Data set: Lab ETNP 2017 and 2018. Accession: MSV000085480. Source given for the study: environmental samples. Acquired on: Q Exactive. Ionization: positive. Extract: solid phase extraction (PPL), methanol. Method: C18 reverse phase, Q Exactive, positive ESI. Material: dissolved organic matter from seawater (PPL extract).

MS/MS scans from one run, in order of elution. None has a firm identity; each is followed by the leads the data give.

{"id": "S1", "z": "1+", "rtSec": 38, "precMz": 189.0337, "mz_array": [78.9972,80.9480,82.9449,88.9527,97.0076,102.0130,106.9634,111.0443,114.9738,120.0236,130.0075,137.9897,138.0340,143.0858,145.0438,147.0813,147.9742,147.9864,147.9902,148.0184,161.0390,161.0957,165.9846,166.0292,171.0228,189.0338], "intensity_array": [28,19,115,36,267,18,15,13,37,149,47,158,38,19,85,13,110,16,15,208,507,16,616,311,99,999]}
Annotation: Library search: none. No confident formula. Mass differences fit H2O to 171.0228, CO to 161.0390, CO2 to 145.0438.

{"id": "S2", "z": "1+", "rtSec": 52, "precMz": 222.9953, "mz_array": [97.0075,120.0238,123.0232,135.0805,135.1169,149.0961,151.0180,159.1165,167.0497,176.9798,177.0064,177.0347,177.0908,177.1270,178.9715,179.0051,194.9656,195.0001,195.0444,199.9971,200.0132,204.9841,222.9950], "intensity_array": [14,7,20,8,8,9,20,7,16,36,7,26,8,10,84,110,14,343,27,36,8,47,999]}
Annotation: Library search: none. Tentative formulas, best first: C8H9NaO2PS+ (score 0.14, explains 38%). Mass differences fit H2O to 204.9841, CO to 195.0001, CO2 to 179.0051.

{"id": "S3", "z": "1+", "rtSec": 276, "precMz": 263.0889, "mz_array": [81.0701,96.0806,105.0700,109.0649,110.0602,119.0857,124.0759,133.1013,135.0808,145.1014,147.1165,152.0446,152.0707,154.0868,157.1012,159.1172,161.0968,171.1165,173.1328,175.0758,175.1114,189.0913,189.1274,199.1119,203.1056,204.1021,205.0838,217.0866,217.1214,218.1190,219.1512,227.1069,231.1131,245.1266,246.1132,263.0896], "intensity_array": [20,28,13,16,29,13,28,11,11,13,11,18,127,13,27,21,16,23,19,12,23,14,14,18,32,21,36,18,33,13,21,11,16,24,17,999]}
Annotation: Ion formula C12H16NaO5+; adduct and structure open. This ion alone may not settle the call.

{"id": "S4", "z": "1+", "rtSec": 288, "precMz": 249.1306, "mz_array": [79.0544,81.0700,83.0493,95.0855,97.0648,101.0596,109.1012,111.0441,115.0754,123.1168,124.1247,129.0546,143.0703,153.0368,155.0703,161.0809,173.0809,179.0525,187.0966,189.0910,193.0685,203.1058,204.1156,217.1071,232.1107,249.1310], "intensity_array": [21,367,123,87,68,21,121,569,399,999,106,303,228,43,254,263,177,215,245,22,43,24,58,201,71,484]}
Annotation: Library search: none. No confident formula. By mass alone: 173.0809 C8H13O4+, 123.1168 C9H15+, 109.1012 C8H13+, 97.0648 C6H9O+, 95.0855 C7H11+, 83.0493 C5H7O+, 81.0700 C6H9+.

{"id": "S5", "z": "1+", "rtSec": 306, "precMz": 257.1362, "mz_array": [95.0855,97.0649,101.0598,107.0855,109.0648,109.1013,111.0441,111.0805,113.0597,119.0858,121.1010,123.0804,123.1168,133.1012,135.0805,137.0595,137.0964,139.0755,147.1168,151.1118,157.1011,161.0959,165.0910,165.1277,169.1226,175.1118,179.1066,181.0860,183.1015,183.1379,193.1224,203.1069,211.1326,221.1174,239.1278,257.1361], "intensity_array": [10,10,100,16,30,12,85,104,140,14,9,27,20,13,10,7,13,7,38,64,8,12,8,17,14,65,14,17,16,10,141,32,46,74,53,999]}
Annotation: Tentative composition C11H22NaO5+. This ion alone may not settle the call. Confidence 0.89.
Annotated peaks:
  257.1361 C11H22NaO5+ precursor
  183.1379 C11H19O2+ (H3NaO3 lost)
  183.1015 C10H15O3+ (CH7NaO2 lost)
  179.1066 C11H15O2+ (H7NaO3 lost)
  169.1226 C10H17O2+ (CH5NaO3 lost)
  165.1277 C11H17O+ (H5NaO4 lost)
  165.0910 C10H13O2+ (CH9NaO3 lost)
  161.0959 C11H13O+ (H9NaO4 lost)
  151.1118 C10H15O+
  139.0755 C8H11O2+
  137.0964 C9H13O+
  137.0595 C8H9O2+
  135.0805 C9H11O+
  133.1012 C10H13+
  123.1168 C9H15+
  123.0804 C8H11O+
  121.1010 C9H13+
  119.0858 C9H11+
  113.0597 C6H9O2+
  111.0805 C7H11O+
  111.0441 C6H7O2+
  109.1013 C8H13+
  109.0648 C7H9O+
  107.0855 C8H11+
  101.0598 C5H9O2+
  97.0649 C6H9O+
  95.0855 C7H11+

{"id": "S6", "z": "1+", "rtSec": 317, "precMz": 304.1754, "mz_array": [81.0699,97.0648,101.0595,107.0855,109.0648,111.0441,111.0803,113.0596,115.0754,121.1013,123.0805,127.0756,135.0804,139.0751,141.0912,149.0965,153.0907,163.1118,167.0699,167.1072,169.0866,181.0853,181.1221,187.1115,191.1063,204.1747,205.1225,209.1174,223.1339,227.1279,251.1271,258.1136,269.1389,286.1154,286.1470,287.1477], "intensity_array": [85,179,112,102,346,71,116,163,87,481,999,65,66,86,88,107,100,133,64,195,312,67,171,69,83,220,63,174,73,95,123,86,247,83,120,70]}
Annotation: [M+NH4]+ of C14H22O6; probably CCC(C)(C(=O)CC1C(=O)OC(C)(O)C1C)C(=O)OC or a near isomer. Confidence 0.75.
Annotated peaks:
  269.1389 C14H21O5+ (H2O + NH3 lost)
  251.1271 C14H19O4+ (2 H2O + NH3 lost)
  227.1279 C12H19O4+ (C2H7NO2 lost)
  223.1339 C13H19O3+ (CH7NO3 lost)
  209.1174 C12H17O3+ (C2H9NO3 lost)
  205.1225 C13H17O2+ (CH9NO4 lost)
  191.1063 C12H15O2+
  187.1115 C13H15O+
  181.1221 C11H17O2+
  169.0866 C9H13O3+
  167.1072 C10H15O2+
  167.0699 C9H11O3+
  163.1118 C11H15O+
  153.0907 C9H13O2+
  149.0965 C10H13O+
  141.0912 C8H13O2+
  139.0751 C8H11O2+
  135.0804 C9H11O+
  127.0756 C7H11O2+
  123.0805 C8H11O+
  121.1013 C9H13+
  115.0754 C6H11O2+
  113.0596 C6H9O2+
  111.0803 C7H11O+
  111.0441 C6H7O2+
  109.0648 C7H9O+
  107.0855 C8H11+
  101.0595 C5H9O2+
  97.0648 C6H9O+
  81.0699 C6H9+
Chance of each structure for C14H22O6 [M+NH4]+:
  CCC(C)(C(=O)CC1C(=O)OC(C)(O)C1C)C(=O)OC (11%)
  none of these (89%)

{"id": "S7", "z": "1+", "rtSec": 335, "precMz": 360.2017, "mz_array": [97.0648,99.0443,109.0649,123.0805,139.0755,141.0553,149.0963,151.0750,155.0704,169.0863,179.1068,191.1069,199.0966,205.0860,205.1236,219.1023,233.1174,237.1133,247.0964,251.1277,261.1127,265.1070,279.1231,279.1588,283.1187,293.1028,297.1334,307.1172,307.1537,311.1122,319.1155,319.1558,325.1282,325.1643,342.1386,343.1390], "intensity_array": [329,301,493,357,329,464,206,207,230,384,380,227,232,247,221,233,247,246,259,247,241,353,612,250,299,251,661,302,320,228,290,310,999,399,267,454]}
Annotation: Tentative composition C17H30NO7+. Confidence 0.54.
Annotated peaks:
  325.1643 C17H25O6+ (H2O + NH3 lost)
  307.1537 C17H23O5+ (2 H2O + NH3 lost)
  297.1334 C15H21O6+ (C2H9NO lost)
  279.1588 C16H23O4+ (CH7NO3 lost)
  279.1231 C15H19O5+ (C2H11NO2 lost)
  265.1070 C14H17O5+ (C3H13NO2 lost)
  261.1127 C15H17O4+ (C2H13NO3 lost)
  251.1277 C14H19O4+
  247.0964 C14H15O4+
  233.1174 C14H17O3+
  199.0966 C10H15O4+
  191.1069 C12H15O2+
  179.1068 C11H15O2+
  169.0863 C9H13O3+
  155.0704 C8H11O3+
  151.0750 C9H11O2+
  149.0963 C10H13O+
  141.0553 C7H9O3+
  139.0755 C8H11O2+
  123.0805 C8H11O+
  109.0649 C7H9O+
  99.0443 C5H7O2+
  97.0648 C6H9O+

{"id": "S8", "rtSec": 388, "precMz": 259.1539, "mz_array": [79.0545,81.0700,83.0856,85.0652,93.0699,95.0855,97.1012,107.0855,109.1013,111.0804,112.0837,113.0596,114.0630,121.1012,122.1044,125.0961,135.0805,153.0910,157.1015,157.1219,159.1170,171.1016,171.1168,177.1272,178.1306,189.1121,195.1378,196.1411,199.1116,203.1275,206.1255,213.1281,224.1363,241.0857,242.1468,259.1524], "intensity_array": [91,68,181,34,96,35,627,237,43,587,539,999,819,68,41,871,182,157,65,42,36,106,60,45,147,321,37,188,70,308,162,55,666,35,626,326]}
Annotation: Ion C13H23O5+, likely [M+H]+ of C13H22O5; structure open. Confidence 0.77.
Annotated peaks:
  259.1524 C13H23O5+ precursor
  203.1275 C10H19O4+ (C3H4O lost)
  189.1121 C9H17O4+ (C4H6O lost)
  177.1272 C12H17O+ (CH6O4 lost)
  171.1016 C9H15O3+ (C4H8O2 lost)
  157.1219 C9H17O2+
  157.1015 C12H13+
  153.0910 C9H13O2+
  135.0805 C9H11O+
  125.0961 C8H13O+
  121.1012 C9H13+
  113.0596 C6H9O2+
  111.0804 C7H11O+
  109.1013 C8H13+
  107.0855 C8H11+
  97.1012 C7H13+
  93.0699 C7H9+
  83.0856 C6H11+
  81.0700 C6H9+
  79.0545 C6H7+
Chance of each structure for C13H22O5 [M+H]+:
  O=C(O)CCCCCCCC(=O)OCC=CCO (in silico) (7%)
  10-(oxiran-2-ylmethoxy)-10-oxodecanoic acid, O=C(O)CCCCCCCCC(=O)OCC1CO1 (5%)
  none of these (88%)
